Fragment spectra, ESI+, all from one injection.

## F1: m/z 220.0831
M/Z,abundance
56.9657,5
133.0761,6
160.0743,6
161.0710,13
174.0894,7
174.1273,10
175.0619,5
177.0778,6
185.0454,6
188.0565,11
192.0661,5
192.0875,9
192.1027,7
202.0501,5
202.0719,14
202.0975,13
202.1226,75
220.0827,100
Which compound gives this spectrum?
Composition C9H10N5O2+; not identified further. tR 3.3 min.

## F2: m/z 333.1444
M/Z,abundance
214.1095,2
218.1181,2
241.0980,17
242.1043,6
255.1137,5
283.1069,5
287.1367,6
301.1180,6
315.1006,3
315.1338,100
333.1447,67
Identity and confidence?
Likely formula C17H20N2O5 ([M+H]+, ion C17H21N2O5+). tR 3.3 min.

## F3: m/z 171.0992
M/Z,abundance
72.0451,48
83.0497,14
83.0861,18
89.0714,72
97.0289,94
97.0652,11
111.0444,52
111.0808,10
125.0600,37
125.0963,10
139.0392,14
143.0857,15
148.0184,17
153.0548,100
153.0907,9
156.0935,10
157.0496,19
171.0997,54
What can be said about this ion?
Small ions: 125.0600 C7H9O2+, 111.0444 C6H7O2+, 97.0652 C6H9O+, 97.0289 C5H5O2+. No formula scored well. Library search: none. tR 3.3 min.

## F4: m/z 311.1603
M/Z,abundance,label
84.0449,6,C4H6NO+
112.0872,5,
124.0760,5,C7H10NO+ (loss of C8H13NO4)
136.0756,4,C8H10NO+ (loss of C7H13NO4)
177.0905,3,
205.0838,4,
206.1181,3,C12H16NO2+ (loss of C3H7NO3)
237.1257,4,
247.0982,3,C14H15O4+ (loss of CH8N2O)
251.1064,3,
265.1169,5,
275.1002,3,
275.1378,3,
279.0981,4,
279.1341,4,C14H19N2O4+ (loss of CH4O)
293.1124,11,
293.1500,10,C15H21N2O4+ (loss of H2O)
311.1608,100,C15H23N2O5+ precursor
Which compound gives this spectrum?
Tentative composition C15H23N2O5+. This scan alone may not settle the call. tR 3.3 min.

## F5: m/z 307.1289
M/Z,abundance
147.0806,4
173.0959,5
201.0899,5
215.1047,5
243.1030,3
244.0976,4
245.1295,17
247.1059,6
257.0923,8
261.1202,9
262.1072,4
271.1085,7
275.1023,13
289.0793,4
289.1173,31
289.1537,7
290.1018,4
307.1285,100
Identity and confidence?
Tentative composition C15H19N2O5+. tR 3.3 min.

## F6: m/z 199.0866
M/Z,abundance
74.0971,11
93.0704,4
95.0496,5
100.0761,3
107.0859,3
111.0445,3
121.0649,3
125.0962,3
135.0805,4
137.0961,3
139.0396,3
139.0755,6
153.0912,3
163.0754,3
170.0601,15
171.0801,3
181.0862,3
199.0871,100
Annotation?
Likely Azobenzol, [O-][N+](=Nc1ccccc1)c1ccccc1 (C12H10N2O, [M+H]+). tR 3.3 min.

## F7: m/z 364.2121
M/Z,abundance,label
70.0659,2,C4H8N+
107.0859,1,C8H11+
124.1124,6,C8H14N+
286.1112,1,
300.1243,2,
314.1755,3,C19H24NO3+ (loss of CH6O2)
318.0998,1,
318.1376,2,
319.1286,1,
328.1207,1,
332.1271,2,
332.1861,20,C19H26NO4+ (loss of CH4O)
346.1328,5,
346.1745,2,
346.2036,1,
347.1222,1,
347.1617,1,
364.2121,100,C20H30NO5+ precursor
Which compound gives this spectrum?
Tentative composition C20H30NO5+. tR 3.3 min.

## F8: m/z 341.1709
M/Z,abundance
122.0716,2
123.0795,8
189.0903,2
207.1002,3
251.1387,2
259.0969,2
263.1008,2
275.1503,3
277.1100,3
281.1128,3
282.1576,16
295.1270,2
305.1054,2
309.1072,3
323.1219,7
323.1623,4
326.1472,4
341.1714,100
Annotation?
Tentative composition C16H25N2O6+. Another ion of the same compound would help confirm this. tR 3.3 min.

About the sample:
Source given for the study: environmental samples
Study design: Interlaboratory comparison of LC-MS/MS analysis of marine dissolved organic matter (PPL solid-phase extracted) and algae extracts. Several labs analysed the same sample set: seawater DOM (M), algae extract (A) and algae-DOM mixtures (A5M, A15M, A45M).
Method: laboratory 7
Material: algae extract 5% in marine DOM
Extract: PPL solid-phase extraction
Dataset: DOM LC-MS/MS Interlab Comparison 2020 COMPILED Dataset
